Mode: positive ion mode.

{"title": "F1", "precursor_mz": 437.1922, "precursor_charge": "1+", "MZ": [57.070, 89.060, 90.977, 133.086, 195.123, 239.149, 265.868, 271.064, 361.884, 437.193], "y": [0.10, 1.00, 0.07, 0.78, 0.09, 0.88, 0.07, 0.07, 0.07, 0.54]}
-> Formula candidates: C21H29N2O8+ 0.70. If right, neutral C21H28N2O8, [M+H]+. Under C21H29N2O8+: peaks explained: 239.149 C10H23O6+, 195.123 C8H19O5+, 133.086 C6H13O3+, 89.060 C4H9O2+, 57.070 C4H9+. Retention time: 7.2 min.

{"title": "F2", "precursor_mz": 169.0971, "precursor_charge": "1+", "MZ": [59.061, 83.061, 98.071, 110.097, 111.092, 124.087, 126.103, 127.087, 127.123, 169.097], "y": [0.73, 0.48, 0.35, 0.54, 1.00, 0.88, 0.52, 0.63, 0.42, 0.74], "ann": ["C2H7N2+ (C6H6O2 lost)", "C4H7N2+ (C4H6O2 lost)", "", "C7H12N+ (CHNO2 lost)", "C6H11N2+ (C2H2O2 lost)", "", "", "C6H11N2O+ (C2H2O lost)", "", "C8H13N2O2+ precursor"]}
-> Likely formula C8H12N2O2 ([M+H]+, ion C8H13N2O2+). Confidence 0.81. Retention time: 8.2 min.

{"title": "F3", "precursor_mz": 800.6030, "precursor_charge": "1+", "MZ": [121.101, 147.117, 161.132, 215.180, 247.169, 355.263, 356.266, 357.279, 358.282, 373.274], "y": [0.07, 0.07, 0.09, 0.08, 0.07, 1.00, 0.23, 0.46, 0.10, 0.17], "ann": ["C9H13+", "C11H15+", "C12H17+", "C16H23+", "C16H23O2+", "C24H35O2+", "", "C24H37O2+", "", "C24H37O3+"]}
-> Ion formula probably C48H82NO8+. Confidence 0.61. Retention time: 6.8 min.
Structure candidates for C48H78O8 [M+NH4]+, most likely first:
  CC(CCC(=O)O)C1CCC2C3C(O)CC4CC(OC(=O)CCC(C)C5CCC6C7C(O)CC8CC(O)CCC8(C)C7CC(O)C56C)CCC4(C)C3CCC12C (0.24)
  CC(CCC(=O)OC1CCC2(C)C(C1)CC(O)C1C2CC(O)C2(C)C(C(C)CCC(=O)O)CCC12)C1CCC2C3CCC4CC(O)CCC4(C)C3CC(O)C12C (0.16)
  CC(CCC(=O)OC1CCC2(C)C(C1)CC(O)C1C2CC(O)C2(C)C(C(C)CCC(=O)O)CCC12)C1CCC2C3C(O)CC4CC(O)CCC4(C)C3CCC12C (0.15)
  other (0.45)

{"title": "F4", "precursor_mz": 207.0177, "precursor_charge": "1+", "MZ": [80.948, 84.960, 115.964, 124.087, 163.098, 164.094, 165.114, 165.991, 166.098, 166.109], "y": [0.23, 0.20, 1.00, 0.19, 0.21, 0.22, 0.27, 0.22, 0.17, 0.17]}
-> Unassigned. Retention time: 7.1 min.

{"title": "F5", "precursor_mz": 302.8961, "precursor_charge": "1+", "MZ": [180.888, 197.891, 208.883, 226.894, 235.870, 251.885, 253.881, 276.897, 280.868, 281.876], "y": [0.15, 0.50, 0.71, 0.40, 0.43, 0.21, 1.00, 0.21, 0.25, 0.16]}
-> Reads as inorganic or metal-containing ion. Confidence 0.80. Retention time: 8.5 min.

{"title": "F6", "precursor_mz": 297.2788, "precursor_charge": "1+", "MZ": [69.070, 81.070, 83.086, 95.086, 97.101, 121.101, 135.117, 184.889, 247.242, 265.253], "y": [0.29, 0.26, 0.31, 0.34, 0.30, 0.23, 0.32, 1.00, 0.32, 0.26], "ann": ["C5H9+", "C6H9+", "C6H11+", "C7H11+", "C7H13+", "C9H13+ (C10H24O2 lost)", "C10H15+ (C9H22O2 lost)", "", "C18H31+ (CH6O2 lost)", "C18H33O+ (CH4O lost)"]}
-> Ion formula C19H37O2+; adduct and structure open. Class: Fatty Acyls. Confidence 0.99. Retention time: 6.7 min.

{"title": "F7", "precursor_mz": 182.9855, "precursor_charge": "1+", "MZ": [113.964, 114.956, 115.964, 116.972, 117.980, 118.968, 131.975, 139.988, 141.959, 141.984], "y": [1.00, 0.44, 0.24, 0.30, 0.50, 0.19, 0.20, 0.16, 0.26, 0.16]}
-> Reads as inorganic or metal-containing ion. Confidence 0.80. Retention time: 7.2 min.

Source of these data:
Organism: Homo sapiens
Acquired on: Q Exactive
Study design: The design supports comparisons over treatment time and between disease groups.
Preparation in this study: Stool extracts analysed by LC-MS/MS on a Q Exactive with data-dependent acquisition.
Clinical group: inflammatory bowel disease
Time: week 2
Material: feces
Dataset: Untargeted Metabolomics Samples UCSD
